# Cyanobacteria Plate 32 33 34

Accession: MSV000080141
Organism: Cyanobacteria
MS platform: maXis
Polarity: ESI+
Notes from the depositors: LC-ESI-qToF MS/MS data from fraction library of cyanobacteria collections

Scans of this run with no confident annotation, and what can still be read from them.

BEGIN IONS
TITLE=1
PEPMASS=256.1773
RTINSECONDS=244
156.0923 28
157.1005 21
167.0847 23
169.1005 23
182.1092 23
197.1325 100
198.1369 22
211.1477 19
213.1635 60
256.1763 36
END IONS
Unknown.

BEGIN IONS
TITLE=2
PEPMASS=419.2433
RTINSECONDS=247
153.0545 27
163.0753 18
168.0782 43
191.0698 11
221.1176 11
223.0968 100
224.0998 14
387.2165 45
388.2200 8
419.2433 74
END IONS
Likely formula C24H34O6 ([M+H]+, ion C24H35O6+). This scan alone may not settle the call. (p = 0.78).
Peak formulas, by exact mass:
419.2433 C24H35O6+ precursor
387.2165 C23H31O5+ (loss of CH4O)
223.0968 C12H15O4+
221.1176 C13H17O3+
191.0698 C11H11O3+
168.0782 C9H12O3+•
163.0753 C10H11O2+
153.0545 C8H9O3+
Possible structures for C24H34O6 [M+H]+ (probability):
Mexrenoic acid, COC(=O)C1CC2=CC(=O)CCC2(C)C2CCC3(C)C(CCC3(O)CCC(=O)O)C12: 0.35
COc1cc(CC(C)C(C)Cc2cc(OC)c(OC)c(OC)c2)cc(OC)c1OC: 0.09
COC1OC2CC13C(CCC1C3CCC3(C)C(C4=CC(=O)OC4)CCC13O)CC2O: 0.03
none of these: 0.53

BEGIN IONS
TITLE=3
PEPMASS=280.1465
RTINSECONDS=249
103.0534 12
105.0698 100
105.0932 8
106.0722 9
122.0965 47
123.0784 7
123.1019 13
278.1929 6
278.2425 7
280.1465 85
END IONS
Candidate ion formulas, none certain: C17H18N3O+ (score 0.12, explains 52%). Low-mass fragments fit 122.0965 C8H12N+, 105.0698 C8H9+.

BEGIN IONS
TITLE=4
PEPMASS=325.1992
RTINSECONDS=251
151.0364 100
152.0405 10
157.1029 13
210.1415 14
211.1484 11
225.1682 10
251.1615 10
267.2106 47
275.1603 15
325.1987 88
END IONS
Not annotated.

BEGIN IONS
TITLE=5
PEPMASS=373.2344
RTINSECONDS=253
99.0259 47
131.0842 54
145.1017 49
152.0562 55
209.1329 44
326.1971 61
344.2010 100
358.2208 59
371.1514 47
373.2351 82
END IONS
Low-mass fragments fit 145.1017 C11H13+.

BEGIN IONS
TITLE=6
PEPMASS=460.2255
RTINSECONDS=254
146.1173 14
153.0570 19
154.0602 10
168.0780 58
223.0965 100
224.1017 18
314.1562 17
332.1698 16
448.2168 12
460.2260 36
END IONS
Unknown.

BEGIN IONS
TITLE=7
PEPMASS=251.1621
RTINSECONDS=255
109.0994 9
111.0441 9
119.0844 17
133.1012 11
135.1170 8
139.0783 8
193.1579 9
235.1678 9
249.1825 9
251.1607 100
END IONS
Ion formula probably C13H24NaO3+. (p = 0.71).
Peak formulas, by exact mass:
251.1607 C13H24NaO3+ precursor
193.1579 C13H21O+ (loss of H3NaO2)
135.1170 C10H15+
133.1012 C10H13+
119.0844 C9H11+
111.0441 C6H7O2+
Possible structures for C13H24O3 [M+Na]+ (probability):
CCCCCC(=O)CCCCCC(=O)OC: 0.06
2-acetoxy-5-undecanone, CCCCCCC(=O)CCC(C)OC(C)=O: 0.05
Ethyl 6-oxoundecanoate, CCCCCC(=O)CCCCC(=O)OCC: 0.04
ethyl 7-oxoundecanoate, CCCCC(=O)CCCCCC(=O)OCC: 0.04
none of these: 0.81

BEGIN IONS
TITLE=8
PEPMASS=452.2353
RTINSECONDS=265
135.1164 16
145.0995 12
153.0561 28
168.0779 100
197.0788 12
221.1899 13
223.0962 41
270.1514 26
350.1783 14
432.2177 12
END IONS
Low-mass fragments fit 135.1164 C10H15+.
